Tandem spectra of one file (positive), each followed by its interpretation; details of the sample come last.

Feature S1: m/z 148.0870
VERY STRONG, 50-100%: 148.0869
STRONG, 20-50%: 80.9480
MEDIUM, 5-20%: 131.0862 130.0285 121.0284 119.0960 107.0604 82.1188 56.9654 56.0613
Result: Tentative composition C8H10N3+. A better scan would help confirm this. RT 8.3 min.

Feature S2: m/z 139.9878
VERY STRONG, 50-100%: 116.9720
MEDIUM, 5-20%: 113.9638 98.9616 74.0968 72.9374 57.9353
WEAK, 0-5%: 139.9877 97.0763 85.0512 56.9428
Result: Reads as inorganic or metal-containing ion. Estimated probability 0.80. RT 9.1 min.

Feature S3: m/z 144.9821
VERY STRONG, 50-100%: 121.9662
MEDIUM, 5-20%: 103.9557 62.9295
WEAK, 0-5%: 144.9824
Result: Reads as inorganic or metal-containing ion. Estimated probability 0.80. RT 9.2 min.

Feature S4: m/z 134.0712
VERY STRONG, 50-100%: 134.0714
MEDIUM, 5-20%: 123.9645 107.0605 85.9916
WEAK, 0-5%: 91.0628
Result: Likely formula C7H7N3 ([M+H]+, ion C7H8N3+). RT 8.6 min.

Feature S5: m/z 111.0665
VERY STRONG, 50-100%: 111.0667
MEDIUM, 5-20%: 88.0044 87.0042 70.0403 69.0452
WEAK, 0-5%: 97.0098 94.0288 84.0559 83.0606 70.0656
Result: Composition C4H7N4+; not identified further. RT 9.0 min.

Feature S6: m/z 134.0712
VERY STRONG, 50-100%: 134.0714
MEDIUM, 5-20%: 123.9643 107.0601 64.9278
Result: Composition C7H8N3+; not identified further. RT 9.1 min.

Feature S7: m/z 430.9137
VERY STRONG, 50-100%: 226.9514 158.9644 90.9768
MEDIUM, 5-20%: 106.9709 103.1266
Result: Reads as salt cluster ion (C6H6O12Na7+). Estimated probability 0.84. RT 8.5 min.

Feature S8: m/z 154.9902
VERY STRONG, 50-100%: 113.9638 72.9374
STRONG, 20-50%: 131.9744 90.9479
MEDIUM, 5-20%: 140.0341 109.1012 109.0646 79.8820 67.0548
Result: Reads as inorganic or metal-containing ion. Estimated probability 0.80. RT 9.0 min.

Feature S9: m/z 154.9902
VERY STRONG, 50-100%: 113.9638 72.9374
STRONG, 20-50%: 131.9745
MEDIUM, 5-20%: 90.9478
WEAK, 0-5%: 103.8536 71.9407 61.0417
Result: Reads as inorganic or metal-containing ion. Estimated probability 0.80. RT 8.4 min.

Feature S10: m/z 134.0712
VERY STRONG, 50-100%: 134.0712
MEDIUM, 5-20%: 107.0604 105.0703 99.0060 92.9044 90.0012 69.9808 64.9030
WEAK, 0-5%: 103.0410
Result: Tentative composition C7H8N3+. A better scan would help confirm this. RT 8.1 min.

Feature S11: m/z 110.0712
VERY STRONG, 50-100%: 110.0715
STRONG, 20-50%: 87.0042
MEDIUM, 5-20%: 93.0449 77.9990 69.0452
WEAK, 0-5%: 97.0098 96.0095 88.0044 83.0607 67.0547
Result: Likely formula C5H7N3 ([M+H]+, ion C5H8N3+). RT 9.1 min.

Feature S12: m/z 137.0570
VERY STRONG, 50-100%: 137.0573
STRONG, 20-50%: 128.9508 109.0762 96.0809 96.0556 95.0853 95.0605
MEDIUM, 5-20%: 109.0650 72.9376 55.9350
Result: Tentative composition C6H10NaO2+. May be an in-source fragment. RT 9.1 min.

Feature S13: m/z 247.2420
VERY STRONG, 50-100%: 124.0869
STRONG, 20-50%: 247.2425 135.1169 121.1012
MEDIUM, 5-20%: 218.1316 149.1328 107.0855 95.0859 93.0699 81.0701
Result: Composition C18H31+; not identified further. RT 7.8 min.

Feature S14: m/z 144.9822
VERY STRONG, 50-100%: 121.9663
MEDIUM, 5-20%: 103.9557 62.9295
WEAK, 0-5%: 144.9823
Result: Reads as inorganic or metal-containing ion. Estimated probability 0.80. RT 8.7 min.

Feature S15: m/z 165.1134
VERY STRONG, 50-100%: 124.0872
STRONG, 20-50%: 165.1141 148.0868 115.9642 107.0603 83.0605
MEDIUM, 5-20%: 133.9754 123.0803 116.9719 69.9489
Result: Tentative composition C8H13N4+. Estimated probability 0.88. RT 9.1 min.
Assigned peaks: 83.0605: C4H7N2+ (C4H6N2 lost) | 107.0603: C6H7N2+ (C2H6N2 lost) | 124.0872: C6H10N3+ (C2H3N lost) | 148.0868: C8H10N3+ (NH3 lost) | 165.1141: C8H13N4+ precursor

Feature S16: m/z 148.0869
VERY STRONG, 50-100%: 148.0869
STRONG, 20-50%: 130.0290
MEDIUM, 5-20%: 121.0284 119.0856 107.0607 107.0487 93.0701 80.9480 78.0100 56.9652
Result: Tentative composition C8H10N3+. A better scan would help confirm this. RT 7.8 min.

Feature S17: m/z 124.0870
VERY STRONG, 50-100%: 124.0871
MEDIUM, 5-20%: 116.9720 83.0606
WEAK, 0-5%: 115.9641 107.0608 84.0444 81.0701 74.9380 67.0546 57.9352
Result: Composition C6H10N3+; not identified further. RT 8.3 min.

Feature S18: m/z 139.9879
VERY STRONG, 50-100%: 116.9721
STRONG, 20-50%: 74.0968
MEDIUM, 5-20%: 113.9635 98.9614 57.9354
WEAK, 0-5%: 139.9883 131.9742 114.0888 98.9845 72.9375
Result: Reads as inorganic or metal-containing ion. Estimated probability 0.80. RT 8.6 min.

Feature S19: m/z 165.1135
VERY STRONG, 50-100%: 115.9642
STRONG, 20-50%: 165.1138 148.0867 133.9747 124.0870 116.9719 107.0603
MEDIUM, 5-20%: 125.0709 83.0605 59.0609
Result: Tentative composition C8H13N4+. RT 8.1 min.

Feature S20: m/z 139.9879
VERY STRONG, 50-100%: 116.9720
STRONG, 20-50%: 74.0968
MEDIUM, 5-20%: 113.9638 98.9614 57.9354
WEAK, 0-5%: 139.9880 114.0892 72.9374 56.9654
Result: Reads as inorganic or metal-containing ion. Estimated probability 0.80. RT 8.0 min.

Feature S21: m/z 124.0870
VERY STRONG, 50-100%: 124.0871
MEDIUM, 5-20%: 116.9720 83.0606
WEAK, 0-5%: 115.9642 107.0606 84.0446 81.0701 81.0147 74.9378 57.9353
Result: Composition C6H10N3+; not identified further. RT 7.8 min.

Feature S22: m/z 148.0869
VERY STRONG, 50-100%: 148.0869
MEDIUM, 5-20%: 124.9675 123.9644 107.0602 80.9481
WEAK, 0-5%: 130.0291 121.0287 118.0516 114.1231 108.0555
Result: Composition C8H10N3+; not identified further. A better scan would help confirm this. RT 8.8 min.

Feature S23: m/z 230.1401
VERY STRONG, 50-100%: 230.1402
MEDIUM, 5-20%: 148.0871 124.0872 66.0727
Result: Tentative composition C12H16N5+. Estimated probability 0.81. RT 7.8 min.
Assigned peaks: 124.0872: C6H10N3+ | 148.0871: C8H10N3+ (C4H6N2 lost) | 230.1402: C12H16N5+ precursor

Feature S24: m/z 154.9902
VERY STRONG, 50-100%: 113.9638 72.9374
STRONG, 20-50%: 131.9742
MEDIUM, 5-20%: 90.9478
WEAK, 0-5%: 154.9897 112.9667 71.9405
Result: Reads as inorganic or metal-containing ion. Estimated probability 0.80. RT 7.9 min.

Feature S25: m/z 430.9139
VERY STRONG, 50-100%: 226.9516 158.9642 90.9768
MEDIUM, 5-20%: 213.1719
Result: Reads as salt cluster ion (C6H6O12Na7+). Estimated probability 0.84. RT 7.9 min.

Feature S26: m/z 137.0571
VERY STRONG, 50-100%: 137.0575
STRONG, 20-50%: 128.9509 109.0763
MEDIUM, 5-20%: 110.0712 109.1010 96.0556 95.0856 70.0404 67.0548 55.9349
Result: Tentative composition C6H10NaO2+. May be an in-source fragment. RT 8.5 min.

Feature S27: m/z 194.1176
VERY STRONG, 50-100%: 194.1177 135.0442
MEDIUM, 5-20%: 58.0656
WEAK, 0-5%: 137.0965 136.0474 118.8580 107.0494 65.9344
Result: [M]+ of C11H16NO2; best candidate, uncertain: (4-carboxyphenyl)methyl-trimethylazanium, C[N+](C)(C)Cc1ccc(C(=O)O)cc1. Estimated probability 0.58. RT 8.2 min.
Chance of each structure for C11H16NO2 [M]+: 0.58 (4-carboxyphenyl)methyl-trimethylazanium, C[N+](C)(C)Cc1ccc(C(=O)O)cc1 | 0.06 (3-carboxyphenyl)methyl-trimethylazanium, C[N+](C)(C)Cc1cccc(C(=O)O)c1 | 0.36 not listed
Assigned peaks: 58.0656: C3H8N+ | 107.0494: C7H7O+ (C4H9NO lost) | 135.0442: C8H7O2+ (C3H9N lost) | 194.1177: C11H16NO2+ precursor

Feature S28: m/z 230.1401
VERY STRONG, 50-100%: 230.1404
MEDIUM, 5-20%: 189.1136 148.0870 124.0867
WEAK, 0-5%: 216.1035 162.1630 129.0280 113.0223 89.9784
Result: Tentative composition C12H16N5+. Estimated probability 0.65. RT 8.9 min.
Assigned peaks: 124.0867: C6H10N3+ | 148.0870: C8H10N3+ (C4H6N2 lost) | 189.1136: C10H13N4+ (C2H3N lost) | 230.1404: C12H16N5+ precursor

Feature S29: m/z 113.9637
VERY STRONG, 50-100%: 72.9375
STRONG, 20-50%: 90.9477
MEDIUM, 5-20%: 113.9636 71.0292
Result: Reads as iron adduct ion (FeC2H4NO+). Estimated probability 0.97. RT 8.5 min.

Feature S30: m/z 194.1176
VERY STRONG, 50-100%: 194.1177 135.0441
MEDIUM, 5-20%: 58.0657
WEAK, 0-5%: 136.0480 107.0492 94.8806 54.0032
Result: [M]+ of C11H16NO2; best candidate, uncertain: (4-carboxyphenyl)methyl-trimethylazanium, C[N+](C)(C)Cc1ccc(C(=O)O)cc1. Estimated probability 0.58. RT 8.7 min.
Chance of each structure for C11H16NO2 [M]+: 0.58 (4-carboxyphenyl)methyl-trimethylazanium, C[N+](C)(C)Cc1ccc(C(=O)O)cc1 | 0.06 (3-carboxyphenyl)methyl-trimethylazanium, C[N+](C)(C)Cc1cccc(C(=O)O)c1 | 0.36 not listed
Assigned peaks: 58.0657: C3H8N+ | 107.0492: C7H7O+ (C4H9NO lost) | 135.0441: C8H7O2+ (C3H9N lost) | 194.1177: C11H16NO2+ precursor

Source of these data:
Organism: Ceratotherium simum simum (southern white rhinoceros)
Mass spectrometer: Q Exactive
Sex: female
Method: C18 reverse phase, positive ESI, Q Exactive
Material: feces
Extract: methanol-water (1:1)
Latitude and longitude as deposited: 32.88 N, 117.23 W
Setting: zoo
Health: healthy
Dataset: SD Zoo - Rhino fecal samples 2019
